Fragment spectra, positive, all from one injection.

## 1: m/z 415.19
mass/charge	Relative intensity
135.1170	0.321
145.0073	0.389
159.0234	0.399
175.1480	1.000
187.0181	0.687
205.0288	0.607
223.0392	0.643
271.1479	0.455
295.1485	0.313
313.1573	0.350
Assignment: By mass alone: 135.1170 C10H15+. No formula scored well. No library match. Elutes at 1.8 min.

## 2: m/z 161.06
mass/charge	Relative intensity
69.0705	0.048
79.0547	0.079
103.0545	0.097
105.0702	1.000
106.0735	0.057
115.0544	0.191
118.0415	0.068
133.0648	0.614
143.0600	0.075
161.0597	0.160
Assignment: By mass alone: 115.0544 C9H7+, 105.0702 C8H9+, 103.0545 C8H7+, 79.0547 C6H7+. No formula scored well. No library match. Elutes at 1.3 min.

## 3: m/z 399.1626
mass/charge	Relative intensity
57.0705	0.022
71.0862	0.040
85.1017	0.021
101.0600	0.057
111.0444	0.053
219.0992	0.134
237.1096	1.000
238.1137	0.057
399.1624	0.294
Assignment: By mass alone: 111.0444 C6H7O2+, 101.0600 C5H9O2+. No formula scored well. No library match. Elutes at 1.5 min.

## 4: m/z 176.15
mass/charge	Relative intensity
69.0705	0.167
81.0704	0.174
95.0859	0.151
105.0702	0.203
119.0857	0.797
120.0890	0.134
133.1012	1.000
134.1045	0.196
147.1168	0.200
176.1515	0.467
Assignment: No formula scored well. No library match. Elutes at 1.6 min.

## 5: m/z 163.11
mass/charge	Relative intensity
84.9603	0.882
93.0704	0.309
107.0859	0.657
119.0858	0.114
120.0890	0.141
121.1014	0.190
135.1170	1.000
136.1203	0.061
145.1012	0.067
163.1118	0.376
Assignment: By mass alone: 145.1012 C11H13+, 135.1170 C10H15+, 119.0858 C9H11+, 107.0859 C8H11+, 93.0704 C7H9+. No formula scored well. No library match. Elutes at 1.7 min.

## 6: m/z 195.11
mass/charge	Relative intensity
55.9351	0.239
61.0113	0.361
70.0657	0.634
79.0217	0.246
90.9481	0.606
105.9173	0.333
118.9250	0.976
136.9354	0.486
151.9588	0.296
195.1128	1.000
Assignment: By mass alone: 70.0657 C4H8N+. Commonly read as 70.0657 (proline immonium), though other structures fit. No formula scored well. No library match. Elutes at 1.1 min.

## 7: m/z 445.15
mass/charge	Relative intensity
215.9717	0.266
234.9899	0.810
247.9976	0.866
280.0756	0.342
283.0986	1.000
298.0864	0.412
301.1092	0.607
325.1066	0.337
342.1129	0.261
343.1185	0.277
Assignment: No formula scored well. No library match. Elutes at 1.8 min.

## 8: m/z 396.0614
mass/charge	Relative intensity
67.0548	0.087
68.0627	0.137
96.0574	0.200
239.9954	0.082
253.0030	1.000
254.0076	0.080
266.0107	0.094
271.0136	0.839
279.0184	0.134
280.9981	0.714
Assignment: Likely iron adduct ion: FeC15H20N2O7+. Estimated probability 0.51. Elutes at 1.2 min.

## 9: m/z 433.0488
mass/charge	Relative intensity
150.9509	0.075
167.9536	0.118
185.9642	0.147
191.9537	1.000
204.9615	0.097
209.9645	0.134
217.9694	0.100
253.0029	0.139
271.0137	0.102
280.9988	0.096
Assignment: Reads as inorganic or metal-containing ion. Estimated probability 0.80. Elutes at 1.2 min.

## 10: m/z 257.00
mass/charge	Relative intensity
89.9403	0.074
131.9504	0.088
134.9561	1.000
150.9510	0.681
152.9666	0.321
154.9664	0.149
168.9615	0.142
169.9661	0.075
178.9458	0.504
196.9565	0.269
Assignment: Reads as inorganic or metal-containing ion. Estimated probability 0.80. Elutes at 1.1 min.

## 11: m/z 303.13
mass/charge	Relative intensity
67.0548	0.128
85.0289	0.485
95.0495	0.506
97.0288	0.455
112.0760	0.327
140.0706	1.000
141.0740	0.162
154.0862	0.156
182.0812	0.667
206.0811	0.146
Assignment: By mass alone: 154.0862 C8H12NO2+, 140.0706 C7H10NO2+, 112.0760 C6H10NO+, 97.0288 C5H5O2+, 95.0495 C6H7O+, 85.0289 C4H5O2+, 67.0548 C5H7+. No formula scored well. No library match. Elutes at 1.2 min.

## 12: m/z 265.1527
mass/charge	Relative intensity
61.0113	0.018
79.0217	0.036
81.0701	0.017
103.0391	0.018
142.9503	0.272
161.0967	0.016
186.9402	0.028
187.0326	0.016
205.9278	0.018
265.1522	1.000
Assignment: By mass alone: 103.0391 C4H7O3+, 81.0701 C6H9+. No formula scored well. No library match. Elutes at 1.2 min.

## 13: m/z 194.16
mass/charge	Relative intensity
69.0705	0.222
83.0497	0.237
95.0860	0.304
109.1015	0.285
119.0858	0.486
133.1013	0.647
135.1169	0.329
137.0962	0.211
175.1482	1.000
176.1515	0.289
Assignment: No formula scored well. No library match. Elutes at 1.6 min.

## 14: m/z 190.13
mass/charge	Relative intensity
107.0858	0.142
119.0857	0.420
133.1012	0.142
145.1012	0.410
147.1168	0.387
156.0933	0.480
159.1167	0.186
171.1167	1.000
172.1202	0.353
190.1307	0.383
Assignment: By mass alone: 107.0858 C8H11+. No formula scored well. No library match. Elutes at 1.7 min.

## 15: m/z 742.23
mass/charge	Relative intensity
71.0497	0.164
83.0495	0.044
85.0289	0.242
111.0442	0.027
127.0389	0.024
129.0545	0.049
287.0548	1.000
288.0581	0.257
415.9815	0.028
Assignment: Best ion formula, uncertain: C33H41O19+. What was isolated is the M+1 isotope of that ion. Estimated probability 0.76. Elutes at 1.8 min.

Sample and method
Source: Euphorbiaceae
Instrument: Q-Exactive Plus
Preparation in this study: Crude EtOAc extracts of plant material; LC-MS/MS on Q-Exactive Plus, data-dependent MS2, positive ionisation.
Extract: ethyl acetate
Material: plant crude extract
Setting: New Caledonia
Method: Q-Exactive Plus, ddMS2, positive mode
Project: New Caledonian Euphorbiaceae part2
MassIVE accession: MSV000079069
